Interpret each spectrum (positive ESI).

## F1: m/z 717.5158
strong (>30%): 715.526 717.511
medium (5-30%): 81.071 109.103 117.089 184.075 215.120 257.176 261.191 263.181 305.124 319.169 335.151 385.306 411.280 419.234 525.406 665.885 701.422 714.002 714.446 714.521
No formula scored well. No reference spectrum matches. Retention time: 510 s.

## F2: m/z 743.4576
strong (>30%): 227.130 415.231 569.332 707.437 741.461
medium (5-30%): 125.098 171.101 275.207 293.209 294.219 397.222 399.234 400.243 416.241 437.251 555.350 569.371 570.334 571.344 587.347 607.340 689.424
Losses from the precursor: 2 H2O to 707.437, 3 H2O to 689.424. No formula scored well. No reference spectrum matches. Retention time: 340 s.

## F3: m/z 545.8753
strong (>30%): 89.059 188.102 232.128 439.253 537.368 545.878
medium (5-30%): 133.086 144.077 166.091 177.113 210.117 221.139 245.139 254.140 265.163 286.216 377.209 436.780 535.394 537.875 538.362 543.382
Fragments with one fitting formula: 89.059 C4H9O2+. Possible markers: 89.059 (polyethylene glycol unit). No formula scored well. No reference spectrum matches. Retention time: 413 s.

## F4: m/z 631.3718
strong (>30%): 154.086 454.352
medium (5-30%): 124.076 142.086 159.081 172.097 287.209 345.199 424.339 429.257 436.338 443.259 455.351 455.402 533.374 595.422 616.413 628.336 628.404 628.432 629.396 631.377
Fragments with one fitting formula: 172.097 C8H14NO3+, 142.086 C7H12NO2+, 124.076 C7H10NO+. No formula scored well. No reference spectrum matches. Retention time: 351 s.

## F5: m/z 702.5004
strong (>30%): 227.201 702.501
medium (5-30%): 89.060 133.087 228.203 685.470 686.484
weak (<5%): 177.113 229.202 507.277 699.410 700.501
[M+NH4]+ of C34H68O13; probably CCCCCCCCCCCC(=O)OCCOCCOCCOCCOCCOCCOCCOCCOCCOCCOCCO or a near isomer. Retention time: 366 s.
Annotated peaks: 89.060 = C4H9O2+; 227.201 = C14H27O2+; 685.470 = C34H69O13+ (NH3 lost); 702.501 = precursor
Structure candidates for C34H68O13 [M+NH4]+, most likely first: CCCCCCCCCCCC(=O)OCCOCCOCCOCCOCCOCCOCCOCCOCCOCCOCCO, p=0.73; something else, p=0.27

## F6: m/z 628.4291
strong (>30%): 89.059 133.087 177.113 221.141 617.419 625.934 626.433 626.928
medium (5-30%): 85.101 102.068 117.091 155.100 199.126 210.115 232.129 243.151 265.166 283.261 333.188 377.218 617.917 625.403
Fragments with one fitting formula: 117.091 C6H13O2+, 89.059 C4H9O2+, 85.101 C6H13+. Possible markers: 89.059 (polyethylene glycol unit). No formula scored well. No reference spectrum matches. Retention time: 445 s.

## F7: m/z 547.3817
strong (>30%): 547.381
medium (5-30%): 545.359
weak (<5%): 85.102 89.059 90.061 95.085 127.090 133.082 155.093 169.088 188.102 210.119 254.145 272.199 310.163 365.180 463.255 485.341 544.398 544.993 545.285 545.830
The ion is C27H56NaO9+. Another ion of the same compound would help confirm this. Retention time: 364 s.

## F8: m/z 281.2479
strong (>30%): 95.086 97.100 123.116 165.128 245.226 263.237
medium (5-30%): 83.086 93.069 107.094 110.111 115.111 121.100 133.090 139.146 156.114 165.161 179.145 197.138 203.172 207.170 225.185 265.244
The ion is C18H33O2+. Retention time: 354 s.

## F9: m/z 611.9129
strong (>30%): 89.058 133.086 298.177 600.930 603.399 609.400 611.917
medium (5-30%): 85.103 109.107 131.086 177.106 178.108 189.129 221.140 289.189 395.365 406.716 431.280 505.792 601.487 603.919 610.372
Fragments with one fitting formula: 131.086 C10H11+. No formula scored well. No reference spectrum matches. Retention time: 411 s.

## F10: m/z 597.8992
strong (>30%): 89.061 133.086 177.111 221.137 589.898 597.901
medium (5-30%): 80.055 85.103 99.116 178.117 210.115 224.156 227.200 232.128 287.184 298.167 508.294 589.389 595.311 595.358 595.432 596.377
Fragments with one fitting formula: 99.116 C7H15+. No formula scored well. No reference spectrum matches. Retention time: 360 s.

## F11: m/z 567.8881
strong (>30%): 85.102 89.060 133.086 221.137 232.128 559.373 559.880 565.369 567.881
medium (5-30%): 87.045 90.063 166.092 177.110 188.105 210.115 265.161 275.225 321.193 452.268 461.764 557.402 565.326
Fragments with one fitting formula: 89.060 C4H9O2+, 87.045 C4H7O2+. Possible markers: 89.060 (polyethylene glycol unit). No formula scored well. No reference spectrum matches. Retention time: 413 s.

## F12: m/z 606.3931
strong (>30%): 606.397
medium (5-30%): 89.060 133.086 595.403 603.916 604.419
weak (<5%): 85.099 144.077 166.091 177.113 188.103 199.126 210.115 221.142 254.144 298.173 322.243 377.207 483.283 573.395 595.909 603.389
Fragments with one fitting formula: 89.060 C4H9O2+. Possible markers: 89.060 (polyethylene glycol unit). No formula scored well. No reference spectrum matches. Retention time: 448 s.

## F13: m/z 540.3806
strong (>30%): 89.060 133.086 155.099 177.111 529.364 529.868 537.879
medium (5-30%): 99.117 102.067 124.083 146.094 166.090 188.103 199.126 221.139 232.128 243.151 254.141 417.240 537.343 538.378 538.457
Fragments with one fitting formula: 99.117 C7H15+, 89.060 C4H9O2+. Possible markers: 89.060 (polyethylene glycol unit). No formula scored well. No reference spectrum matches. Retention time: 449 s.

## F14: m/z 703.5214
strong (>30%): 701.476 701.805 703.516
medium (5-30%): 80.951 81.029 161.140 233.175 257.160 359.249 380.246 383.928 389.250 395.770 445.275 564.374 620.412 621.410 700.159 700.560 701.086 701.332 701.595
Fragments with one fitting formula: 161.140 C6H17N4O+. No formula scored well. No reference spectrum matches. Retention time: 582 s.

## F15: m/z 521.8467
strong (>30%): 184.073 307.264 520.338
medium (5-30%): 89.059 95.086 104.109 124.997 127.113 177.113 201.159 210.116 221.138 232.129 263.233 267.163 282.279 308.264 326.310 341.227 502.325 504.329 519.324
Fragments with one fitting formula: 89.059 C4H9O2+. Possible markers: 89.059 (polyethylene glycol unit). No formula scored well. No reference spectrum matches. Retention time: 354 s.

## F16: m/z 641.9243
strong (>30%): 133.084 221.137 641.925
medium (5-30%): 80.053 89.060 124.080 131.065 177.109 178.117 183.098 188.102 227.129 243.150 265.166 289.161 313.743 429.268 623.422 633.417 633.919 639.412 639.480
Fragments with one fitting formula: 89.060 C4H9O2+. Possible markers: 89.060 (polyethylene glycol unit). No formula scored well. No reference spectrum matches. Retention time: 358 s.
